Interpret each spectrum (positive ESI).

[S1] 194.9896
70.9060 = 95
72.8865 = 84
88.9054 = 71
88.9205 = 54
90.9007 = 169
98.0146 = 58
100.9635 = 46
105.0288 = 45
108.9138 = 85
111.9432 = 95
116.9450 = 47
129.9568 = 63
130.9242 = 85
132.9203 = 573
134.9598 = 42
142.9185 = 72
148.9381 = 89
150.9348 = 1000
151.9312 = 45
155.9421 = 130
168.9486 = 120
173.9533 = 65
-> Likely inorganic or metal-containing ion. RT 110 s.

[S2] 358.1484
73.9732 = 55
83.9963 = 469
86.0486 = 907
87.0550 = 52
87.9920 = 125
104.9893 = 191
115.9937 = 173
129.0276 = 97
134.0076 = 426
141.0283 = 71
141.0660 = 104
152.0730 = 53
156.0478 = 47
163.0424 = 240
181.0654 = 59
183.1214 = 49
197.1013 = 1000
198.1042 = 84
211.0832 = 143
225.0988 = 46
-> Low-mass fragments fit 141.0283 C5H5N2O3+, 87.0550 C3H7N2O+. RT 111 s.

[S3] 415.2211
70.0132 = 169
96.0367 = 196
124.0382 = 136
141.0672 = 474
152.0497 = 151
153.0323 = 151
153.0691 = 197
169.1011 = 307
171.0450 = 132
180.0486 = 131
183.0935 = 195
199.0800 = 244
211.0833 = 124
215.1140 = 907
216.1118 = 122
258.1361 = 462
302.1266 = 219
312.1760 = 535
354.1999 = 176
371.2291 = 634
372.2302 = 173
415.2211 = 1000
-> Precursor loses CO2 to 371.2291. Low-mass fragments fit 169.1011 C13H13+. Ranked ion formulas (unconfirmed): C18H31N4O7+, score 0.15. RT 111 s.

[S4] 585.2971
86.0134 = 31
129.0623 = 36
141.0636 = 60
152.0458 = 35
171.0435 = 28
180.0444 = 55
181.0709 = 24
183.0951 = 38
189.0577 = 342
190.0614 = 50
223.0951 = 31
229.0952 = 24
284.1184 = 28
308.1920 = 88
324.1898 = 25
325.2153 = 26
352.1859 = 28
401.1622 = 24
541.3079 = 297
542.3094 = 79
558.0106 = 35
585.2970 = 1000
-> Precursor loses CO2 to 541.3079. RT 113 s.

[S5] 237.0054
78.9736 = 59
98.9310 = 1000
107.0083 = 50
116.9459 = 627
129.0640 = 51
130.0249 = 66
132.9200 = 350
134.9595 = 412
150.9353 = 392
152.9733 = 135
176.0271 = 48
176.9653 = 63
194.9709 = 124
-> Likely inorganic or metal-containing ion. RT 114 s.

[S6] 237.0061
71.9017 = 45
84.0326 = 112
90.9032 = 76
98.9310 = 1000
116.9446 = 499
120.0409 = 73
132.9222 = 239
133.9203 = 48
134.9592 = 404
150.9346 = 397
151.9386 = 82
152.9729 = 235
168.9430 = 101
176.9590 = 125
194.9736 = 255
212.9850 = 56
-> Likely inorganic or metal-containing ion. RT 116 s.

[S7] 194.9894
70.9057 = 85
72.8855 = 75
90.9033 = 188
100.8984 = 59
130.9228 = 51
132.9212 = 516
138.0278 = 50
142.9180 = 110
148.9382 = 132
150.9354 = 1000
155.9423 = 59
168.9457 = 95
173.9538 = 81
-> Likely inorganic or metal-containing ion. RT 119 s.

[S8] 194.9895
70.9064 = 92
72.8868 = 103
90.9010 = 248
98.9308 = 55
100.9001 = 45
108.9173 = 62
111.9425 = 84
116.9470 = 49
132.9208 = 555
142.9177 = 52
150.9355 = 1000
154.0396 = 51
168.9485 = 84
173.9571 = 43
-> Likely inorganic or metal-containing ion. RT 123 s.

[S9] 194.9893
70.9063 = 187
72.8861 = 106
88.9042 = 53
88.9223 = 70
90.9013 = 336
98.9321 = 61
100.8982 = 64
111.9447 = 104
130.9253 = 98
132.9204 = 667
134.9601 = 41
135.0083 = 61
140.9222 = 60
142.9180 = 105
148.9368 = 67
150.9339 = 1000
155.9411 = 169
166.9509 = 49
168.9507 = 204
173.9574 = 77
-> Likely inorganic or metal-containing ion. RT 124 s.

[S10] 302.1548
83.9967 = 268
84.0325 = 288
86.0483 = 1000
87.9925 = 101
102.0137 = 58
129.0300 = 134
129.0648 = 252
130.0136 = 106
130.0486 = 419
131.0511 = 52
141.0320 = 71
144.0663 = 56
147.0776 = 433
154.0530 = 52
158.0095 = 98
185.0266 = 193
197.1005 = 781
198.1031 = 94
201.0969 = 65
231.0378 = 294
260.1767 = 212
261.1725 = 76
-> Ranked ion formulas (unconfirmed): C13H24N3O3S+, score 0.16. RT 128 s.

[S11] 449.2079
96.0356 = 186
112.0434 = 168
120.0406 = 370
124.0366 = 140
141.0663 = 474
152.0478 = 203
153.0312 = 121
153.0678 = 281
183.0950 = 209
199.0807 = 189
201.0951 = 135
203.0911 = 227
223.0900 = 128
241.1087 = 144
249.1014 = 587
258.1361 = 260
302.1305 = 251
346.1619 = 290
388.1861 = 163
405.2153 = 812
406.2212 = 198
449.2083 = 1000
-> Precursor loses CO2 to 405.2153. RT 131 s.

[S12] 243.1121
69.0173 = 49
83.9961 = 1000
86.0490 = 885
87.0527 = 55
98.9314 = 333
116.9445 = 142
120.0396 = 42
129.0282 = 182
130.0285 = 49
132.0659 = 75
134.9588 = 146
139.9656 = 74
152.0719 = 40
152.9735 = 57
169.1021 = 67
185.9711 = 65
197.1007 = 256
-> Low-mass fragments fit 169.1021 C13H13+. RT 138 s.

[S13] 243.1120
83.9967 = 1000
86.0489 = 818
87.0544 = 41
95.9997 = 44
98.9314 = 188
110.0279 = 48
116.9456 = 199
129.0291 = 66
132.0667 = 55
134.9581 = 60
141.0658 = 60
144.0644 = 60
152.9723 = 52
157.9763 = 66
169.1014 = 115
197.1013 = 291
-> Ranked ion formulas (unconfirmed): C14H15N2O2+, score 0.72. Under C14H15N2O2+: main product ions: 169.1014 C13H13+, 141.0658 C6H9N2O2+. RT 143 s.

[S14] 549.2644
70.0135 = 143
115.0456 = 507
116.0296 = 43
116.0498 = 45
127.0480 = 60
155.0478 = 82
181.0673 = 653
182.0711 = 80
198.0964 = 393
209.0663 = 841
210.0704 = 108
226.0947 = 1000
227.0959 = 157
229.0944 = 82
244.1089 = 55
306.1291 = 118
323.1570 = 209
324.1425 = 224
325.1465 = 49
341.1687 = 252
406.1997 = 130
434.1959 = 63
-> Ranked ion formulas (unconfirmed): C28H41N2O7S+, score 0.09. RT 147 s.

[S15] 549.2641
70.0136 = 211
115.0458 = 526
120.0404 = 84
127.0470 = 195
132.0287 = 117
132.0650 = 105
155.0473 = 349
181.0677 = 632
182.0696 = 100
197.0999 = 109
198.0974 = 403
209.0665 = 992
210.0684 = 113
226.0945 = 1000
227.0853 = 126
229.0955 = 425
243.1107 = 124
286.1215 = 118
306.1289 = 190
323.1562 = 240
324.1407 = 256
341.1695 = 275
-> Low-mass fragments fit 132.0650 C5H10NO3+. Ranked ion formulas (unconfirmed): C28H41N2O7S+, score 0.08. RT 149 s.

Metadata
Source: Photobacterium galatheae
Instrument: impact HD
Sample: medium: DSMZ medium 1; strain: DSM 100496; setting: growth temperature 28 C; extract: water
Data set: Untargeted LC-MS/MS bacterial exometabolome
Accession: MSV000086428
